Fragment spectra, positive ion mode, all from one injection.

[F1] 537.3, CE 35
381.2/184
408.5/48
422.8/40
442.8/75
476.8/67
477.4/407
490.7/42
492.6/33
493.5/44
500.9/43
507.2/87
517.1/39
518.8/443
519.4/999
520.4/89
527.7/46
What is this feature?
Best ion formula, uncertain: C33H46O4P+. The call may need more than this one scan. Observed at 22.3 min.

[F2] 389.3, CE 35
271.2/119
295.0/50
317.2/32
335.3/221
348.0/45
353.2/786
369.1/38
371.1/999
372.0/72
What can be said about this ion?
Best ion formula, uncertain: C24H37O4+. The call may need more than this one scan. Observed at 57.0 min.

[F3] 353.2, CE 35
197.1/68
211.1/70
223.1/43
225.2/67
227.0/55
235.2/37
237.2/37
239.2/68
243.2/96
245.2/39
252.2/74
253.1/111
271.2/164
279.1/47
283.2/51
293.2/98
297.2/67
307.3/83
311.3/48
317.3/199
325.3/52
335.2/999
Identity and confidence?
Best ion formula, uncertain: C24H33O2+. The call may need more than this one scan. Observed at 58.4 min.

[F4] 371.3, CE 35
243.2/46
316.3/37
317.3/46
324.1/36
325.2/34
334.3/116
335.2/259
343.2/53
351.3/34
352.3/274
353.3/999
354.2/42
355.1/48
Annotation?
Best ion formula, uncertain: C24H35O3+. The call may need more than this one scan. Observed at 58.3 min.

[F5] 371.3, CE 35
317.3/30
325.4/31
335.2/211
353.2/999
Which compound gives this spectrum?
Best ion formula, uncertain: C24H35O3+. The call may need more than this one scan. Observed at 57.1 min.

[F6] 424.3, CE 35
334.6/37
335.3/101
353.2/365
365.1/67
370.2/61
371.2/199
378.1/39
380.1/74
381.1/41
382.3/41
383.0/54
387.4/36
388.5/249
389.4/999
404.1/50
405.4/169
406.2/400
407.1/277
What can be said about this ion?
Best ion formula, uncertain: C24H42NO5+. The call may need more than this one scan. Observed at 57.0 min.

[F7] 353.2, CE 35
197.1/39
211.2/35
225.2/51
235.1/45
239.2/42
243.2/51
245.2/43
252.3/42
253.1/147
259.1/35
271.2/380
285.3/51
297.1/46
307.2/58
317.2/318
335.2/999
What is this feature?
Best ion formula, uncertain: C24H33O2+. The call may need more than this one scan. Observed at 56.9 min.

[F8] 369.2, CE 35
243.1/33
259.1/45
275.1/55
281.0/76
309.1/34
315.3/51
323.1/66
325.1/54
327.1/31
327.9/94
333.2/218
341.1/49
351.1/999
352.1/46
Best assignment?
Best ion formula, uncertain: C24H33O3+. The call may need more than this one scan. Observed at 56.6 min.

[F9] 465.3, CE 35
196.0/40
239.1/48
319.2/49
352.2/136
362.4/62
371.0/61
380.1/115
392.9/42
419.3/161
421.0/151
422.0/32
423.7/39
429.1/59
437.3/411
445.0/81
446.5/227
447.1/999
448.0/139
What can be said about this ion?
Best ion formula, uncertain: C22H37N6O5+. The call may need more than this one scan. Observed at 38.7 min.

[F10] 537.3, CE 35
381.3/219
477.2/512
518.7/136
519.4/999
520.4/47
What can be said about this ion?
Best ion formula, uncertain: C33H46O4P+. The call may need more than this one scan. Observed at 19.6 min.

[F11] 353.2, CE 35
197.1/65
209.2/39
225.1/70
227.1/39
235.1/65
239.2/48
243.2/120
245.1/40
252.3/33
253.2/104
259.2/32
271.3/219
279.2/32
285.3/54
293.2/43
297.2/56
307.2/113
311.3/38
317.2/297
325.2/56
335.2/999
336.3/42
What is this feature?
Best ion formula, uncertain: C24H33O2+. The call may need more than this one scan. Observed at 58.2 min.

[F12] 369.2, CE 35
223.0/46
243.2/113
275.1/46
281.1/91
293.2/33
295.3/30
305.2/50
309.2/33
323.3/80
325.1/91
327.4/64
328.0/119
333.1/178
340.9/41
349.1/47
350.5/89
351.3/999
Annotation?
Best ion formula, uncertain: C24H33O3+. The call may need more than this one scan. Observed at 56.7 min.

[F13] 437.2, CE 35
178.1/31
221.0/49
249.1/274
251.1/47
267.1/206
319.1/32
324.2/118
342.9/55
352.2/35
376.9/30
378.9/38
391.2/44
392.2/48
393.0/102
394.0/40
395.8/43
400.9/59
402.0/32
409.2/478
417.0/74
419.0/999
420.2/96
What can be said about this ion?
Best ion formula, uncertain: C21H34NaO8+. The call may need more than this one scan. Observed at 36.9 min.

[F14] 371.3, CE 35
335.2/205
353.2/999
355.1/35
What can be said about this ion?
Best ion formula, uncertain: C24H35O3+. The call may need more than this one scan. Observed at 57.0 min.

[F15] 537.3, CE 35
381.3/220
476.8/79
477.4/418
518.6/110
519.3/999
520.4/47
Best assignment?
Best ion formula, uncertain: C33H46O4P+. The call may need more than this one scan. Observed at 19.4 min.

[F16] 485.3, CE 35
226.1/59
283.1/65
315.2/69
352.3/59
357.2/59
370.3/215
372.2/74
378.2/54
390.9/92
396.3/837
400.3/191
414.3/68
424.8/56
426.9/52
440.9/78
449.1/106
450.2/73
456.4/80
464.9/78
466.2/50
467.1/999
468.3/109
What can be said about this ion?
Best ion formula, uncertain: C21H37N6O7+. The call may need more than this one scan. Observed at 30.4 min.

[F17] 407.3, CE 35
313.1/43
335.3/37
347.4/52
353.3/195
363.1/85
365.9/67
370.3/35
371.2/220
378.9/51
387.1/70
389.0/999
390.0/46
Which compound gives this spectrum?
Best ion formula, uncertain: C24H39O5+. The call may need more than this one scan. Observed at 57.2 min.

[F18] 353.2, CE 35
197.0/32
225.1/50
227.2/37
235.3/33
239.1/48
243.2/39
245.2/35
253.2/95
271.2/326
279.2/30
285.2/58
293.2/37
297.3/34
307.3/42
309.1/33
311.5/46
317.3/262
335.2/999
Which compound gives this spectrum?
Best ion formula, uncertain: C24H33O2+. The call may need more than this one scan. Observed at 56.7 min.

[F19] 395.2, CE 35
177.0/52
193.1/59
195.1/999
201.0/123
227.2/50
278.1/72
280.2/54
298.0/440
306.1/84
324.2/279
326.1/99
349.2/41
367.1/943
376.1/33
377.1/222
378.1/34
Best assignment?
Best ion formula, uncertain: C18H27N4O6+. The call may need more than this one scan. Observed at 25.9 min.

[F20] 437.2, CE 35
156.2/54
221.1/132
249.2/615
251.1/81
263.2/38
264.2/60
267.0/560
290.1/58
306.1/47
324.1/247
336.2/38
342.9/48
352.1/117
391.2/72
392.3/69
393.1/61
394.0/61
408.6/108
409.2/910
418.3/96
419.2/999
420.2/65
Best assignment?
Best ion formula, uncertain: C21H34NaO8+. The call may need more than this one scan. Observed at 35.4 min.

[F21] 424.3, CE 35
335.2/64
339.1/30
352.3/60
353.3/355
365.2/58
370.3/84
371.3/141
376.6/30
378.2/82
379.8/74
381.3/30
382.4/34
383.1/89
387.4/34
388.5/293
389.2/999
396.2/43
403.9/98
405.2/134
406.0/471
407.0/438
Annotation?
Best ion formula, uncertain: C24H42NO5+. The call may need more than this one scan. Observed at 57.1 min.

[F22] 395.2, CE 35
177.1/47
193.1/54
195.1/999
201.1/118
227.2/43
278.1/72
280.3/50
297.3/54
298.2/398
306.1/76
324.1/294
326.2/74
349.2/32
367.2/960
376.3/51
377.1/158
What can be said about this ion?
Best ion formula, uncertain: C18H27N4O6+. The call may need more than this one scan. Observed at 25.8 min.

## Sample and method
Species: Homo sapiens
Instrument: Thermo LTQ XL
This injection: method: gel loaded with 175ug_Peptide; treatment: exercise on treadmill; material: sweat; fraction: gel slice 9; chromatography: Reversed phase; Easy-Spray PepMap 50µm x 150µm, 100Å, 2µm
Data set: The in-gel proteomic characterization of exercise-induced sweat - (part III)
